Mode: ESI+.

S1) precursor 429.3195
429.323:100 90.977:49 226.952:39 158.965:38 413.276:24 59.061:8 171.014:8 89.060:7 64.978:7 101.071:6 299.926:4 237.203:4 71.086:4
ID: The ion is C22H46NaO6+. Another ion of the same compound would help confirm this. Some main peaks are unassigned, so the spectrum may be mixed. It comes off at 5.5 min.

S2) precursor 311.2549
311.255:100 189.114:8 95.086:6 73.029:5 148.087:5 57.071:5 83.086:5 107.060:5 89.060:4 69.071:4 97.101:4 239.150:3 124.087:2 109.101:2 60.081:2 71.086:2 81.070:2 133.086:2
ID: C17H36NaO3+; most likely C17H36O3 as [M+Na]+. No structure assigned. Another ion of the same compound would help confirm this. (p = 0.75). It comes off at 5.5 min.
Peaks: m/z 57.071 C4H9+; m/z 69.071 C5H9+; m/z 71.086 C5H11+; m/z 73.029 C3H5O2+; m/z 81.070 C6H9+; m/z 83.086 C6H11+; m/z 95.086 C7H11+; m/z 97.101 C7H13+; m/z 109.101 C8H13+; m/z 311.255 C17H36NaO3+ precursor

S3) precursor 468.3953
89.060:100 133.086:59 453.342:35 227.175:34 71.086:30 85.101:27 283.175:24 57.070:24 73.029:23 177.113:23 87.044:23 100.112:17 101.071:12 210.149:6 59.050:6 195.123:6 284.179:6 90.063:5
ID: C24H54NO7+; most likely C24H50O7 as [M+NH4]+. No structure assigned. A better scan would help confirm this. (p = 0.74). It comes off at 5.5 min.
Candidates for C24H50O7 [M+NH4]+, with the chance of each: Hexaethylene glycol monododecyl ether, CCCCCCCCCCCCOCCOCCOCCOCCOCCOCCO 40%; none of these 60%
Peaks: m/z 57.070 C4H9+; m/z 59.050 C3H7O+; m/z 71.086 C5H11+; m/z 73.029 C3H5O2+; m/z 85.101 C6H13+; m/z 87.044 C4H7O2+; m/z 195.123 C8H19O5+; m/z 210.149 C12H20NO2+; m/z 283.175 C12H27O7+

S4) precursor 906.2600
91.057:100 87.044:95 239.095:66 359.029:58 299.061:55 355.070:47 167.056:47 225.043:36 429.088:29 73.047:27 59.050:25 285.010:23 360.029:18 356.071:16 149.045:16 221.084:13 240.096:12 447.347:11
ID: Likely siloxane background ion. (p = 0.95). It comes off at 5.6 min.

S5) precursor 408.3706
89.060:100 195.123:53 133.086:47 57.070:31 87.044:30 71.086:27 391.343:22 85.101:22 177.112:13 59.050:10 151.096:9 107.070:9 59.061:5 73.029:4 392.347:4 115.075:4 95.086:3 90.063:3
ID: Tentatively 2-[2-[2-(2-tetradecoxyethoxy)ethoxy]ethoxy]ethanol, CCCCCCCCCCCCCCOCCOCCOCCOCCO or a related isomer (C22H46O5, [M+NH4]+). Class: Organooxygen compounds. (p = 0.60). It comes off at 5.7 min.
Candidates for C22H46O5 [M+NH4]+, with the chance of each: 2-[2-[2-(2-tetradecoxyethoxy)ethoxy]ethoxy]ethanol, CCCCCCCCCCCCCCOCCOCCOCCOCCO 60%; none of these 40%
Peaks: m/z 57.070 C4H9+; m/z 59.050 C3H7O+; m/z 71.086 C5H11+; m/z 73.029 C3H5O2+; m/z 85.101 C6H13+; m/z 87.044 C4H7O2+; m/z 107.070 C4H11O3+; m/z 151.096 C6H15O4+; m/z 195.123 C8H19O5+; m/z 391.343 C22H47O5+ (NH3 lost)

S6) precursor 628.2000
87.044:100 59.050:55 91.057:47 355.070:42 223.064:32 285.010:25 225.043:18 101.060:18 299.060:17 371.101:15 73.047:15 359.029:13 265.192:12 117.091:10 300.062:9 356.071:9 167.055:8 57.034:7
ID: Likely siloxane background ion. A better scan would help confirm this. (p = 0.92). It comes off at 5.8 min.

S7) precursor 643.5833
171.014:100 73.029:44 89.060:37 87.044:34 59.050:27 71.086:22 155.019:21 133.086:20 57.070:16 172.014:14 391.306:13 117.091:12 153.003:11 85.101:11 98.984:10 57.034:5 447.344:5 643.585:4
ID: Low-mass fragments fit 89.060 C4H9O2+, 87.044 C4H7O2+, 85.101 C6H13+, 73.029 C3H5O2+, 71.086 C5H11+, 59.050 C3H7O+, 57.070 C4H9+, 57.034 C3H5O+. Possible markers: 89.060 (polyethylene glycol unit). It comes off at 5.7 min.

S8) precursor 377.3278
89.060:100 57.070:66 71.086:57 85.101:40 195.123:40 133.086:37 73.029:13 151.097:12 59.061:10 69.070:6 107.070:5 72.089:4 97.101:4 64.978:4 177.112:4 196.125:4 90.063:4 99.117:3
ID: C21H45O5+; most likely C21H44O5 as [M+H]+. No structure assigned. (p = 0.74). It comes off at 5.4 min.
Candidates for C21H44O5 [M+H]+, with the chance of each: 2-[2-[2-(2-tridecoxyethoxy)ethoxy]ethoxy]ethanol, CCCCCCCCCCCCCOCCOCCOCCOCCO 44%; none of these 56%
Peaks: m/z 57.070 C4H9+; m/z 69.070 C5H9+; m/z 71.086 C5H11+; m/z 73.029 C3H5O2+; m/z 85.101 C6H13+; m/z 107.070 C4H11O3+; m/z 151.097 C6H15O4+; m/z 195.123 C8H19O5+

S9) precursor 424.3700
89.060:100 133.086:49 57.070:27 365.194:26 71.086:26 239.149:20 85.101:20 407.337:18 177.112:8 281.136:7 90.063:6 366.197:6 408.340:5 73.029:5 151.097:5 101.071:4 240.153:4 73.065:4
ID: Tentatively Laureth-5, CCCCCCCCCCCCOCCOCCOCCOCCOCCO or a related isomer (C22H46O6, [M+NH4]+). Class: Organooxygen compounds. (p = 0.68). It comes off at 5.4 min.
Candidates for C22H46O6 [M+NH4]+, with the chance of each: Laureth-5, CCCCCCCCCCCCOCCOCCOCCOCCOCCO 68%; CCCCCC(C)CCCCCOCCOCCOCCOCCOCCO 7%; CCCCCCCCC(C)CCOCCOCCOCCOCCOCCO 6%; CCCCCCC(C)CCCCOCCOCCOCCOCCOCCO 3%; none of these 16%
Peaks: m/z 57.070 C4H9+; m/z 71.086 C5H11+; m/z 73.029 C3H5O2+; m/z 85.101 C6H13+; m/z 151.097 C6H15O4+; m/z 239.149 C10H23O6+; m/z 407.337 C22H47O6+ (NH3 lost)

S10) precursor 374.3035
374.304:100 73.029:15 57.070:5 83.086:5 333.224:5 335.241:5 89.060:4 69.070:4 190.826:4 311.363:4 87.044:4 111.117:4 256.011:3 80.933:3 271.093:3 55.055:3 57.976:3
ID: Low-mass fragments fit 111.117 C8H15+, 89.060 C4H9O2+, 87.044 C4H7O2+, 83.086 C6H11+, 73.029 C3H5O2+, 69.070 C5H9+, 57.070 C4H9+, 55.055 C4H7+. Possible markers: 89.060 (polyethylene glycol unit). Ranked ion formulas (unconfirmed): C24H40NO2+ (54% of fragment height). It comes off at 5.6 min.

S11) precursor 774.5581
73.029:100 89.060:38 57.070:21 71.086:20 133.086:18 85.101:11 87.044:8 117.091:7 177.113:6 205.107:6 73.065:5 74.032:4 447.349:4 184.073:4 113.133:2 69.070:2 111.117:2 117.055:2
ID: Ion formula probably C38H80NO14+. (p = 0.54). It comes off at 5.5 min.
Candidates for C38H76O14 [M+NH4]+, with the chance of each: CCCCCCCCCCCCCOCCOCCOCCOCCOCCOCCOCCOCCOCCOCCOCCOCCOC=O (in silico) 8%; CCCCCCCCCCCCCOCCOCCOCCOCCOCCOCCOCCOCCOCCOCCOCCOCCC(=O)O 4%; none of these 88%
Peaks: m/z 57.070 C4H9+; m/z 71.086 C5H11+; m/z 73.029 C3H5O2+; m/z 73.065 C4H9O+; m/z 85.101 C6H13+; m/z 87.044 C4H7O2+; m/z 89.060 C4H9O2+; m/z 117.091 C6H13O2+; m/z 133.086 C6H13O3+; m/z 177.113 C8H17O4+; m/z 205.107 C9H17O5+

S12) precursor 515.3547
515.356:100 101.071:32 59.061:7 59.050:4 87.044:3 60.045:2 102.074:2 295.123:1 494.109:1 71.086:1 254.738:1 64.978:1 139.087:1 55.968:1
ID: The ion is C26H52NaO8+. Another ion of the same compound would help confirm this. It comes off at 5.6 min.

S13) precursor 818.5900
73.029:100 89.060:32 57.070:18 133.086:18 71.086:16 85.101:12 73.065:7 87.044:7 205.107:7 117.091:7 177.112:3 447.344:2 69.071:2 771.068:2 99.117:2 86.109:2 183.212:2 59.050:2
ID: Ion formula probably C40H84NO15+. (p = 0.69). It comes off at 5.6 min.
Candidates for C40H80O15 [M+NH4]+, with the chance of each: CCCCCCCCCCCCOCCOCCOCCOCCOCCOCCOCCOCCOCCOCCOCCOCCOCCC(=O)OC 6%; CCCCCCCCCCCCCOCCOCCOCCOCCOCCOCCOCCOCCOCCOCCOCCOCCOCCC(=O)O 4%; none of these 90%
Peaks: m/z 57.070 C4H9+; m/z 71.086 C5H11+; m/z 73.029 C3H5O2+; m/z 73.065 C4H9O+; m/z 85.101 C6H13+; m/z 87.044 C4H7O2+; m/z 89.060 C4H9O2+; m/z 117.091 C6H13O2+; m/z 133.086 C6H13O3+; m/z 205.107 C9H17O5+

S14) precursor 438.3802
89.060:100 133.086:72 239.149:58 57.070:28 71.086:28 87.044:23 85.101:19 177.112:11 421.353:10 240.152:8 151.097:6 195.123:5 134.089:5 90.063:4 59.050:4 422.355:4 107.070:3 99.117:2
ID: C23H52NO6+; most likely C23H48O6 as [M+NH4]+. No structure assigned. (p = 0.88). It comes off at 5.5 min.
Candidates for C23H48O6 [M+NH4]+, with the chance of each: 2-[2-[2-[2-(2-tridecoxyethoxy)ethoxy]ethoxy]ethoxy]ethanol, CCCCCCCCCCCCCOCCOCCOCCOCCOCCO 13%; CCCCCCCCCCCC(C)OCCOCCOCCOCCOCCO (in silico) 8%; CCCCCCCC(CCCCC)OCCOCCOCCOCCOCCO 3%; none of these 76%
Peaks: m/z 57.070 C4H9+; m/z 71.086 C5H11+; m/z 85.101 C6H13+; m/z 87.044 C4H7O2+; m/z 151.097 C6H15O4+; m/z 195.123 C8H19O5+; m/z 239.149 C10H23O6+; m/z 421.353 C23H49O6+ (NH3 lost)

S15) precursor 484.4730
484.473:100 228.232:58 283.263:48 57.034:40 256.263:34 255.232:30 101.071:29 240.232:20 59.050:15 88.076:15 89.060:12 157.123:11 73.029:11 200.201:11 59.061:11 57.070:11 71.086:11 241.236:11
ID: Low-mass fragments fit 101.071 C4H9N2O+, 89.060 C4H9O2+, 88.076 C4H10NO+, 73.029 C3H5O2+, 71.086 C5H11+, 59.061 C2H7N2+, 59.050 C3H7O+, 57.070 C4H9+, 57.034 C3H5O+. Possible markers: 89.060 (polyethylene glycol unit). Ranked ion formulas (unconfirmed): C30H62NO3+ (79% of fragment height). It comes off at 5.6 min.

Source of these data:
Mass spectrometer: Q Exactive
Study design: Data set from a Q Exactive LC-MS/MS study of a cyclic peptide natural product, 94NPD2, which is similar to veraguamides. The runs include the sample, related fraction, blanks and a standard mix; no comparison between biological conditions is designed.
Method: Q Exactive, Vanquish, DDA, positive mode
Run type: blank
Dataset: cyclic peptide 94NPD2 - positive mode
